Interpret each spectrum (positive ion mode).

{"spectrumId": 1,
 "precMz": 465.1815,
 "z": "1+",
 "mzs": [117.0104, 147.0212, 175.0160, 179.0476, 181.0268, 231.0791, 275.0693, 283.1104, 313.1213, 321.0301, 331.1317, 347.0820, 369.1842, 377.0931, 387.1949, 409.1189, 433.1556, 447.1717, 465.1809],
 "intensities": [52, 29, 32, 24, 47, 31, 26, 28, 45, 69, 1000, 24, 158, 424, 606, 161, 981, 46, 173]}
Formula candidates: C20H35O8P2+ (score 0.63, explains 100%). If right, neutral C20H34O8P2, [M+H]+. Under C20H35O8P2+: fragments: 447.1717 C20H33O7P2+, 433.1556 C19H31O7P2+, 409.1189 C16H27O8P2+, 377.0931 C15H23O7P2+, 369.1842 C19H30O5P+, 321.0301 C11H15O7P2+, 313.1213 C15H22O5P+, 181.0268 C5H10O5P+. Losses from the precursor: CH4O to 433.1556, C4H8 to 409.1189. tR 3.8 min.

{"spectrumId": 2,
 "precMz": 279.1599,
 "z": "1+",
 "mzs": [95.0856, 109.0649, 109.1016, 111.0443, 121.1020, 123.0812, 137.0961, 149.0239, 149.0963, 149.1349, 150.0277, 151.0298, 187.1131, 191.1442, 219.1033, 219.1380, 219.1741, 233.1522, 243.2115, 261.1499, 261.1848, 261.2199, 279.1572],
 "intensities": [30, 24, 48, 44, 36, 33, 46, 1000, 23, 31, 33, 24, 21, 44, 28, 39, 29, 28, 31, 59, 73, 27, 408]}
Ion C16H23O4+, likely [M+H]+ of C16H22O4; structure open. tR 3.8 min.
Peaks: 279.1572 C16H23O4+ precursor | 261.1499 C16H21O3+ loss of H2O | 191.1442 C13H19O+ loss of C3H4O3 | 149.0239 C8H5O3+ loss of C8H18O | 137.0961 C9H13O+ loss of C7H10O3 | 111.0443 C6H7O2+ loss of C10H16O2 | 109.1016 C8H13+ loss of C8H10O4
Ranked candidates for C16H22O4 [M+H]+: 0.30 Dibutyl phthalate, CCCCOC(=O)c1ccccc1C(=O)OCCCC | 0.07 Diisobutyl phthalate, CC(C)COC(=O)c1ccccc1C(=O)OCC(C)C | 0.05 MEHP, CCCCC(CC)COC(=O)c1ccccc1C(=O)O | 0.58 something else

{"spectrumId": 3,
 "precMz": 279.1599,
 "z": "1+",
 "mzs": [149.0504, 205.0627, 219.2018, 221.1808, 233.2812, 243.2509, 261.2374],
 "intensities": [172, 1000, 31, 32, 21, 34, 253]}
The ion is C16H23O4+. A better scan would help confirm this. Some main peaks are unassigned, so the spectrum may be mixed. tR 3.8 min.

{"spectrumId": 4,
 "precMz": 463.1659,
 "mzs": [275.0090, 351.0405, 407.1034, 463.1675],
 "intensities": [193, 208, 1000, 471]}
Formula candidates: C21H27N4O6S+ (score 0.51, explains 100%); C29H23N2O4+ (score 0.45, explains 95%). If right, neutral C21H26N4O6S, [M+H]+. Under C21H27N4O6S+: assigned ions: 407.1034 C17H19N4O6S+, 351.0405 C13H11N4O6S+, 275.0090 C7H7N4O6S+. Losses from the precursor: C4H8 to 407.1034. tR 3.8 min.

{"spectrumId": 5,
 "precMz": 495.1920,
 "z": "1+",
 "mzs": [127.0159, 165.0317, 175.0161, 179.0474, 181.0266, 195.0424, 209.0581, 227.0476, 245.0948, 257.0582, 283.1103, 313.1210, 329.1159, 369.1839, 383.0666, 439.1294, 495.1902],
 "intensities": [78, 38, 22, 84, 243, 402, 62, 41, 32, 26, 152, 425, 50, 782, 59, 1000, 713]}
Formula candidates: C21H37O9P2+ (score 0.83, explains 100%). If right, neutral C21H36O9P2, [M+H]+. Under C21H37O9P2+: fragment formulas: 439.1294 C17H29O9P2+, 383.0666 C13H21O9P2+, 369.1839 C19H30O5P+, 329.1159 C15H22O6P+, 313.1210 C15H22O5P+, 283.1103 C14H20O4P+, 227.0476 C10H12O4P+, 209.0581 C7H14O5P+, 195.0424 C6H12O5P+, 181.0266 C5H10O5P+, 179.0474 C6H12O4P+, 127.0159 C2H8O4P+. Losses from the precursor: C4H8 to 439.1294. tR 3.9 min.

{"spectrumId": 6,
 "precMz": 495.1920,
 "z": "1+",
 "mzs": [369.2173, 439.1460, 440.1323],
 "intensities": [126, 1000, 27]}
Unassigned. tR 3.9 min.

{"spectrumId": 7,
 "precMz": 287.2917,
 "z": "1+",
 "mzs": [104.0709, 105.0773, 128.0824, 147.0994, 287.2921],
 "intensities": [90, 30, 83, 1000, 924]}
Not annotated. tR 4.0 min.

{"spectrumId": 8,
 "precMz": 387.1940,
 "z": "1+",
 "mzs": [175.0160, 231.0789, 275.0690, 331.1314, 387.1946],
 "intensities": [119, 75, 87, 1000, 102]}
Formula candidates: C19H32O6P+ (score 0.58, explains 100%); C24H28NaO3+ (score 0.09, explains 100%). Under C19H32O6P+: main product ions: 331.1314 C15H24O6P+, 275.0690 C11H16O6P+, 231.0789 C10H16O4P+, 175.0160 C6H8O4P+. Losses from the precursor: C4H8 to 331.1314. tR 4.0 min.

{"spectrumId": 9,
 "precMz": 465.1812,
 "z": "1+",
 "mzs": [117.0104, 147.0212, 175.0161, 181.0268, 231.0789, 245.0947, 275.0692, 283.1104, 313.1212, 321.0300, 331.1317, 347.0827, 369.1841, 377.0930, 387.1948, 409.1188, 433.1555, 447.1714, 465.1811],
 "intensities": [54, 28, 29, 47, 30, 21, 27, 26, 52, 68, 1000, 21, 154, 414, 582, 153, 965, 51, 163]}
Formula candidates: C20H35O8P2+ (score 0.66, explains 100%). If right, neutral C20H34O8P2, [M+H]+. Under C20H35O8P2+: assigned ions: 447.1714 C20H33O7P2+, 433.1555 C19H31O7P2+, 409.1188 C16H27O8P2+, 377.0930 C15H23O7P2+, 369.1841 C19H30O5P+, 321.0300 C11H15O7P2+, 313.1212 C15H22O5P+, 181.0268 C5H10O5P+. Losses from the precursor: CH4O to 433.1555, C4H8 to 409.1188. tR 4.0 min.

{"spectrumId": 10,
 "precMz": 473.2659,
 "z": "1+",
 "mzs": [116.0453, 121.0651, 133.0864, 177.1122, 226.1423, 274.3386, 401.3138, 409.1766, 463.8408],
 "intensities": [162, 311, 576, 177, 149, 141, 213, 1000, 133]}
Fragments with one fitting formula: 133.0864 C6H13O3+, 121.0651 C8H9O+. Commonly read as 133.0864 (polyethylene glycol unit), though other structures fit. tR 4.0 min.

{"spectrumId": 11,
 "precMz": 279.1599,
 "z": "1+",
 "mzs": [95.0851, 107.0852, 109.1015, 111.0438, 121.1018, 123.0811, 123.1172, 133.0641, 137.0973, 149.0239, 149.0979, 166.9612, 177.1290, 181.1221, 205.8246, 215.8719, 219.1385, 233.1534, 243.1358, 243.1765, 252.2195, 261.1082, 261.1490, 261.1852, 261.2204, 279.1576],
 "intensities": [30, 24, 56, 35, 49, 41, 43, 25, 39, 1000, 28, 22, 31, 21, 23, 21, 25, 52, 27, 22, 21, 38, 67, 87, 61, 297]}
Ion C16H23O4+, likely [M+H]+ of C16H22O4; structure open. tR 4.1 min.
Peaks: 279.1576 C16H23O4+ precursor | 261.1490 C16H21O3+ loss of H2O | 233.1534 C15H21O2+ loss of CH2O2 | 149.0239 C8H5O3+ loss of C8H18O | 123.1172 C9H15+ loss of C7H8O4 | 123.0811 C8H11O+ loss of C8H12O3 | 121.1018 C9H13+ loss of C7H10O4 | 109.1015 C8H13+ loss of C8H10O4
Ranked candidates for C16H22O4 [M+H]+: 0.30 Dibutyl phthalate, CCCCOC(=O)c1ccccc1C(=O)OCCCC | 0.07 Diisobutyl phthalate, CC(C)COC(=O)c1ccccc1C(=O)OCC(C)C | 0.05 MEHP, CCCCC(CC)COC(=O)c1ccccc1C(=O)O | 0.58 something else

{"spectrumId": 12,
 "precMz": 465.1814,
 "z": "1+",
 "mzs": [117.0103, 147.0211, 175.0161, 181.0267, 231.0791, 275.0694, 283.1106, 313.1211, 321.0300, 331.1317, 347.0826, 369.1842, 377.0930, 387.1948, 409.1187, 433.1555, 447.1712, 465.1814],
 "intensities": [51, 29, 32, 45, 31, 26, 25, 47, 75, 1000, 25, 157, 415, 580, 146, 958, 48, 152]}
Formula candidates: C20H35O8P2+ (score 0.62, explains 100%). If right, neutral C20H34O8P2, [M+H]+. Under C20H35O8P2+: peaks explained: 447.1712 C20H33O7P2+, 433.1555 C19H31O7P2+, 409.1187 C16H27O8P2+, 377.0930 C15H23O7P2+, 369.1842 C19H30O5P+, 321.0300 C11H15O7P2+, 313.1211 C15H22O5P+, 181.0267 C5H10O5P+. Losses from the precursor: CH4O to 433.1555, C4H8 to 409.1187. tR 4.1 min.

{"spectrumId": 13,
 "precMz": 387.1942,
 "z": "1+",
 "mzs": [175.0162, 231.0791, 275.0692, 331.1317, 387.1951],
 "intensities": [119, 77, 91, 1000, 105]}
Formula candidates: C19H32O6P+ (score 0.55, explains 100%). Under C19H32O6P+: fragment formulas: 331.1317 C15H24O6P+, 275.0692 C11H16O6P+, 231.0791 C10H16O4P+, 175.0162 C6H8O4P+. Losses from the precursor: C4H8 to 331.1317. tR 4.2 min.

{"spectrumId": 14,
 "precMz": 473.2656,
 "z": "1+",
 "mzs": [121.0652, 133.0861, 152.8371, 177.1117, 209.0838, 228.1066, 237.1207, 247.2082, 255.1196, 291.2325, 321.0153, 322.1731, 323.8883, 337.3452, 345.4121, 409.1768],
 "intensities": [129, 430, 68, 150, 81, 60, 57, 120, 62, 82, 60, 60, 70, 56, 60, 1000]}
Fragments with one fitting formula: 133.0861 C6H13O3+, 121.0652 C8H9O+. Commonly read as 133.0861 (polyethylene glycol unit), though other structures fit. tR 4.2 min.

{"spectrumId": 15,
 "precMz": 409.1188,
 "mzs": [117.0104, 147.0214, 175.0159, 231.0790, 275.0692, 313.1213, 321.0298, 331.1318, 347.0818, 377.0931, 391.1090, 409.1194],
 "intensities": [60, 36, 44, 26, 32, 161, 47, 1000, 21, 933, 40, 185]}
Reads as metal adduct ion. tR 4.3 min.

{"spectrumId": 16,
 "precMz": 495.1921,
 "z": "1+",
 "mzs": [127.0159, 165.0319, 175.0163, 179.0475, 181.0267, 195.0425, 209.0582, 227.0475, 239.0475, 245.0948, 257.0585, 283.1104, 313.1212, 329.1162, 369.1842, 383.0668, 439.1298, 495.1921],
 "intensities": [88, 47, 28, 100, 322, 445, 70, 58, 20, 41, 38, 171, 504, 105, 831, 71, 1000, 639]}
Formula candidates: C21H37O9P2+ (score 0.83, explains 100%). If right, neutral C21H36O9P2, [M+H]+. Under C21H37O9P2+: assigned ions: 439.1298 C17H29O9P2+, 383.0668 C13H21O9P2+, 369.1842 C19H30O5P+, 329.1162 C15H22O6P+, 313.1212 C15H22O5P+, 283.1104 C14H20O4P+, 245.0948 C11H18O4P+, 227.0475 C10H12O4P+, 209.0582 C7H14O5P+, 195.0425 C6H12O5P+, 181.0267 C5H10O5P+, 179.0475 C6H12O4P+, 165.0319 C5H10O4P+, 127.0159 C2H8O4P+. Losses from the precursor: C4H8 to 439.1298. tR 4.3 min.

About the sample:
MS platform: LTQ Velos ETD
Run type: pooled QC
Method: lipidomics LC-MS/MS positive mode
Study: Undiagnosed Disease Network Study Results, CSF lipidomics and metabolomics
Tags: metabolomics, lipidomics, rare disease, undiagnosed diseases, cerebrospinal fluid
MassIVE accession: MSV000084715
